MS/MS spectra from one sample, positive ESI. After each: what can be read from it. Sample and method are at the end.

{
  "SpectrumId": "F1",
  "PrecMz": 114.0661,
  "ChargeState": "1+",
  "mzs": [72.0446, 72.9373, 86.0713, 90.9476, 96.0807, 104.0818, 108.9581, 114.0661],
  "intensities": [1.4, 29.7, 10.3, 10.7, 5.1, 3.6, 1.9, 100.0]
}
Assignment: Tentatively Creatinine, CN1CC(=O)NC1=N (C4H7N3O, [M+H]+). Retention 2 s.

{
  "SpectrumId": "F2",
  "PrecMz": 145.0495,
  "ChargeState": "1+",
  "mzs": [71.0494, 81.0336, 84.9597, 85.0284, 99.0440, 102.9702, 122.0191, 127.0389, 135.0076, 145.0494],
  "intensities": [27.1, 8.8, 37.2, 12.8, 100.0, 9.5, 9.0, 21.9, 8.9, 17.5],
  "ion": ["C4H7O+ (loss of C2H2O3)", "C5H5O+ (loss of CH2O2 + H2O)", "", "C4H5O2+ (loss of C2H4O2)", "C5H7O2+ (loss of CH2O2)", "", "", "C6H7O3+ (loss of H2O)", "", "C6H9O4+ (precursor)"]
}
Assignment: Tentative composition C6H9O4+. Retention 2 s.

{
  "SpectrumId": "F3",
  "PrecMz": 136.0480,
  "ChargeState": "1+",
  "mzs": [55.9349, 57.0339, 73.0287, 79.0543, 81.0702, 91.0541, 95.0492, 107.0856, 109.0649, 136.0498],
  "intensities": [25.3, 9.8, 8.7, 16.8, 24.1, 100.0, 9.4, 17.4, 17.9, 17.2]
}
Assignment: Ion formula C4H7N3NaO+; adduct and structure open. Another ion of the same compound would help confirm this. Retention 3 s.

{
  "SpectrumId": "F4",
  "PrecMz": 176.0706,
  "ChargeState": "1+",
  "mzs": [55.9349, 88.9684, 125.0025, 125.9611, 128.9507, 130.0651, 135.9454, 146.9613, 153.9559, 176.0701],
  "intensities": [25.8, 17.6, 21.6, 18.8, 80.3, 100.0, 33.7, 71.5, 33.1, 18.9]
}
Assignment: Ion C10H10NO2+, likely [M+H]+ of C10H9NO2; structure open. Much of the strong signal is not assigned to this ion. Retention 3 s.

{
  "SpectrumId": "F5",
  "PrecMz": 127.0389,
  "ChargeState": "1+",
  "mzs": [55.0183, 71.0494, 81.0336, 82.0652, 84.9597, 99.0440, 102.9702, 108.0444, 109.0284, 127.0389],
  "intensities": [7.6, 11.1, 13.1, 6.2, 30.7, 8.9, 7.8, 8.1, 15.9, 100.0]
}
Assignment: Losses from the precursor: H2O to 109.0284, CO to 99.0440, CH2O2 to 81.0336. Low-mass fragments fit 109.0284 C6H5O2+, 99.0440 C5H7O2+, 81.0336 C5H5O+, 71.0494 C4H7O+, 55.0183 C3H3O+. Retention 3 s.

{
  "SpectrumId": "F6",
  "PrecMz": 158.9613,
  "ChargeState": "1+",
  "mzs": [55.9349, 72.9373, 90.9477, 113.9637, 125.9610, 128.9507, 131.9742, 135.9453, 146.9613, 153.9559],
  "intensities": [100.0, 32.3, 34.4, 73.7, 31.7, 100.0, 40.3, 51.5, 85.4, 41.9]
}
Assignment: Reads as inorganic or metal-containing ion. Retention 3 s.

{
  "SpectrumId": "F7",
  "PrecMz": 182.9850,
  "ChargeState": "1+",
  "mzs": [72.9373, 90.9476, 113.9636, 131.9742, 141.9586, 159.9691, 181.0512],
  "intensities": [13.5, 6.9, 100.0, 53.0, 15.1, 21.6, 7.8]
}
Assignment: Reads as inorganic or metal-containing ion. Retention 4 s.

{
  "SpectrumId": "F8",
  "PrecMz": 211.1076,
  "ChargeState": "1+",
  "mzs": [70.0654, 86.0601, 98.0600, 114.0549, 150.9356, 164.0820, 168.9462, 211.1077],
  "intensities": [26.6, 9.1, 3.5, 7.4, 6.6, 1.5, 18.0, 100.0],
  "ion": ["C4H8N+", "C4H8NO+", "C5H8NO+", "C5H8NO2+ (loss of C5H7NO)", "", "", "", "C10H15N2O3+ (precursor)"]
}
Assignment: [M+H]+ of C10H14N2O3; a weak lead is Cyclic-Pro-hyp, O=C1C2CC(O)CN2C(=O)C2CCCN12 or something close to it. A better scan would help confirm this. Retention 4 s.
Ranked candidates for C10H14N2O3 [M+H]+: Cyclic-Pro-hyp, O=C1C2CC(O)CN2C(=O)C2CCCN12 (0.52) | other (0.48)

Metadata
Sample origin: Homo sapiens
Acquired on: Q Exactive
Sample: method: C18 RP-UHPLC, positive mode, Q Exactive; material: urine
Project: IIN - Seed Urine Data
Keywords: Urine, Diabetes, Human
